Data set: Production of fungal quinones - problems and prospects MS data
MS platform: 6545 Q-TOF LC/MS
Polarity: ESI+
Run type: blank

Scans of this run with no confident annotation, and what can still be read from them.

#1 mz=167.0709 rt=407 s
40.969 203 / 51.022 222 C4H3+ loss of C5H8O3 / 77.039 999 C6H5+ loss of C3H6O3 / 79.054 52 C6H7+ loss of C3H4O3 / 84.958 545 / 104.959 412
Best ion formula, uncertain: C9H11O3+. A better scan would help confirm this. Confidence 0.89.

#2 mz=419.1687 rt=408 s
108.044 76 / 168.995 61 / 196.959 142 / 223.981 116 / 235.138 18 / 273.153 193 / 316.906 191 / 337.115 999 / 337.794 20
Ranked ion formulas (unconfirmed): C18H31N2O5S2+ (score 0.30, explains 83%). Low-mass fragments fit 108.044 C6H6NO+.

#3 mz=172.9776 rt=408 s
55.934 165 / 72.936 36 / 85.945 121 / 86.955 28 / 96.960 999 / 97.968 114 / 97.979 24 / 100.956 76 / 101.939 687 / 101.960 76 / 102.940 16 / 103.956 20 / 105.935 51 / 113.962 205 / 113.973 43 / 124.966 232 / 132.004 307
Reads as inorganic or metal-containing ion. Confidence 0.80.

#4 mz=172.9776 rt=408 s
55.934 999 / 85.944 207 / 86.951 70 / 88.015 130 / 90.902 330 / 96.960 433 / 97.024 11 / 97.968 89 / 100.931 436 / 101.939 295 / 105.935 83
Reads as inorganic or metal-containing ion. Confidence 0.80.

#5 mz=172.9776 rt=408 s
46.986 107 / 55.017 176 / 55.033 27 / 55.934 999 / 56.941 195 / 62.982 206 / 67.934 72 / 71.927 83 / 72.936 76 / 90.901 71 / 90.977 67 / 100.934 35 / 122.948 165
Reads as inorganic or metal-containing ion. Confidence 0.80.

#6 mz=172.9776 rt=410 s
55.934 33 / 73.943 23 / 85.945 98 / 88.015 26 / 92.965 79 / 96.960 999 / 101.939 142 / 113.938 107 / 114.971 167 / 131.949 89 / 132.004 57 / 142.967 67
Reads as inorganic or metal-containing ion. Confidence 0.80.

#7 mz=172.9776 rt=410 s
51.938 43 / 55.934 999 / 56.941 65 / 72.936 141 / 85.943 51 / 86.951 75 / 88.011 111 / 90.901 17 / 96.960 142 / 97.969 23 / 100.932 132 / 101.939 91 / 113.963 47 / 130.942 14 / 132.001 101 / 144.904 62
Reads as inorganic or metal-containing ion. Confidence 0.80.

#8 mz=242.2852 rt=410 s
41.038 58 C3H5+ / 43.053 999 C3H7+ loss of C13H29N / 46.064 330 C2H8N+ loss of C14H28 / 57.069 925 C4H9+ loss of C12H27N / 58.065 12 / 69.069 37 / 81.001 32 / 109.964 36
Composition C16H36N+; not identified further. A better scan would help confirm this. Confidence 0.98.

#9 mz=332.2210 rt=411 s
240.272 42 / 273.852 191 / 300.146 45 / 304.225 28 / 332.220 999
Best ion formula, uncertain: C18H31NNaO3+. A better scan would help confirm this.

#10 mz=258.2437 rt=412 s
41.038 537 C3H5+ / 43.053 78 / 43.070 14 / 57.069 414 C4H9+ / 58.065 999 C3H8N+ / 76.075 83 C3H10NO+ loss of C12H22O / 79.054 103 C6H7+ loss of C9H25NO2 / 95.084 61 / 98.961 58 / 155.182 19 / 165.980 124 / 180.920 67 / 198.919 42
C15H32NO2+; most likely C15H31NO2 as [M+H]+. No structure assigned. Confidence 0.88.
Structure candidates for C15H31NO2 [M+H]+, most likely first: 3-aminopropyl dodecanoate, CCCCCCCCCCCC(=O)OCCCN (6%); N-(3-hydroxypropyl)dodecanamide, CCCCCCCCCCCC(=O)NCCCO (5%); none of these (89%)

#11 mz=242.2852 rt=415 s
41.038 462 C3H5+ / 43.017 158 / 43.053 830 C3H7+ loss of C13H29N / 44.049 298 C2H6N+ loss of C14H30 / 46.064 999 C2H8N+ loss of C14H28 / 57.069 278 C4H9+ loss of C12H27N / 58.962 34 / 71.085 137 C5H11+ loss of C11H25N / 72.936 167 / 72.949 21 / 95.086 39 / 99.981 165 / 109.027 139 / 141.168 40
Composition C16H36N+; not identified further. Likely class: Organonitrogen compounds. A better scan would help confirm this. Confidence 0.98.

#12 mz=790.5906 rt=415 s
59.048 538 C3H7O+ / 101.096 72 C6H13O+ / 115.075 113 C6H11O2+ / 117.090 962 C6H13O2+ / 175.133 874 C9H19O3+ / 217.182 139 C15H23N+• / 233.174 169 C12H25O4+ / 291.184 20 / 291.217 100 C15H31O5+ / 349.124 38 / 349.258 69 C18H37O6+ / 407.298 65 C21H43O7+ / 483.357 55 / 680.687 46 / 768.774 16 / 773.564 230 / 785.412 18 / 790.585 999 C39H84NO14+ (precursor)
Tentatively CC(O)COC(C)COC(C)COC(C)COC(C)COC(C)COC(C)COC(C)COC(C)COC(C)COC(C)COC(C)COC(C)CO (C39H80O14, [M+NH4]+). Confidence 0.68.
Structure candidates for C39H80O14 [M+NH4]+, most likely first: CC(O)COC(C)COC(C)COC(C)COC(C)COC(C)COC(C)COC(C)COC(C)COC(C)COC(C)COC(C)COC(C)CO (68%); none of these (32%)

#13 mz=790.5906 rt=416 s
43.053 21 / 57.032 165 C3H5O+ / 59.049 999 C3H7O+ / 59.078 13 / 99.081 39 / 101.059 129 C5H9O2+ / 117.054 25 / 117.090 360 C6H13O2+ / 233.175 21 / 238.071 21 / 515.412 11
Likely CC(O)COC(C)COC(C)COC(C)COC(C)COC(C)COC(C)COC(C)COC(C)COC(C)COC(C)COC(C)COC(C)CO (C39H80O14, [M+NH4]+). Confidence 0.75.
Structure candidates for C39H80O14 [M+NH4]+, most likely first: CC(O)COC(C)COC(C)COC(C)COC(C)COC(C)COC(C)COC(C)COC(C)COC(C)COC(C)COC(C)COC(C)CO (75%); none of these (25%)

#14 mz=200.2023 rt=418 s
41.038 901 C3H5+ loss of C9H21NO / 43.053 999 / 44.012 269 / 53.038 94 C4H5+ loss of C8H21NO / 55.054 358 C4H7+ loss of C8H19NO / 55.934 79 / 57.069 119 C4H9+ loss of C8H17NO / 62.981 34 / 62.996 10 / 68.997 95 / 69.023 13 / 72.093 11 / 74.059 140 / 83.084 98 C6H11+ loss of C6H15NO / 88.076 428 C4H10NO+ loss of C8H16
Composition C12H26NO+; not identified further. A better scan would help confirm this. Confidence 0.97.

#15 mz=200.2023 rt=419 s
43.053 14 C3H7+ loss of C9H19NO / 60.044 95 C2H6NO+ loss of C10H20 / 60.060 15 / 69.032 42 / 69.069 79 C5H9+ loss of C7H17NO / 74.059 134 / 79.056 11 / 87.045 17 / 88.076 94 C4H10NO+ loss of C8H16 / 102.092 31 C5H12NO+ loss of C7H14 / 107.087 15 / 130.121 141 C7H16NO+ loss of C5H10 / 145.017 14 / 145.033 9 / 170.087 69 / 172.163 81 / 180.101 78 / 200.201 999 C12H26NO+ (precursor)
C12H26NO+; most likely C12H25NO as [M+H]+. No structure assigned. Confidence 0.84.
Structure candidates for C12H25NO [M+H]+, most likely first: Dodecanamide, CCCCCCCCCCCC(N)=O (32%); N-decylacetamide, CCCCCCCCCCNC(C)=O (6%); amylamine-C7:0, CCCCCCC(=O)NCCCCC (3%); none of these (59%)

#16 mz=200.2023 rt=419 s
42.032 163 / 43.053 215 C3H7+ loss of C9H19NO / 46.065 337 C2H8N+ loss of C10H18O / 57.069 999 C4H9+ loss of C8H17NO / 69.069 117 C5H9+ loss of C7H17NO / 71.085 134 C5H11+ loss of C7H15NO / 74.059 131 / 83.085 272 C6H11+ loss of C6H15NO / 88.076 409 C4H10NO+ loss of C8H16 / 96.961 136 / 102.091 418 C5H12NO+ loss of C7H14 / 102.112 22 / 108.040 20 / 116.107 35 / 122.949 114 / 171.092 23 / 200.200 560 C12H26NO+ (precursor)
[M+H]+ of C12H25NO; probably Dodecanamide, CCCCCCCCCCCC(N)=O or a near isomer. Likely class: Fatty Acyls. Confidence 0.71.
Structure candidates for C12H25NO [M+H]+, most likely first: Dodecanamide, CCCCCCCCCCCC(N)=O (71%); none of these (29%)

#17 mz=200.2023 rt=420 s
41.037 840 / 41.070 26 / 43.053 999 C3H7+ loss of C9H19NO / 52.947 365 / 57.069 397 C4H9+ loss of C8H17NO / 65.025 82 / 68.047 84 / 76.930 38 / 88.015 64
Best ion formula, uncertain: C12H26NO+. A better scan would help confirm this. Confidence 0.88.

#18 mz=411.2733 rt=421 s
57.069 999 C4H9+ / 69.070 50 C5H9+ / 95.084 254 / 139.065 16 / 233.077 335 / 381.049 370
Best ion formula, uncertain: C21H40NaO6+. A better scan would help confirm this. Confidence 0.69.

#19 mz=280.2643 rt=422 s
43.017 206 / 57.069 224 C4H9+ / 69.069 140 C5H9+ / 83.086 516 C6H11+ loss of C12H23NO / 95.081 262 / 97.100 390 / 109.100 908 C8H13+ loss of C10H21NO / 111.079 559 C7H11O+ loss of C11H23N / 119.086 331 C9H11+ loss of C9H23NO / 121.102 176 C9H13+ loss of C9H21NO / 123.116 508 C9H15+ loss of C9H19NO / 127.111 76 C8H15O+ loss of C10H19N / 135.116 241 C10H15+ loss of C8H19NO / 139.110 151 / 142.122 250 C8H16NO+ loss of C10H18 / 147.117 299 C11H15+ loss of C7H19NO / 151.112 259 C10H15O+ loss of C8H19N / 151.148 188 C11H19+ loss of C7H15NO / 175.150 280 / 177.165 190 / 179.176 327 / 181.161 148 / 189.161 57 / 191.176 209 / 245.225 482 C18H29+ loss of H2O + NH3 / 263.166 80 / 263.236 999 C18H31O+ loss of NH3 / 280.266 218 C18H34NO+ (precursor)
Tentatively the lipid FA 18:2 amide (C18H33NO, [M+H]+). Confidence 0.56.
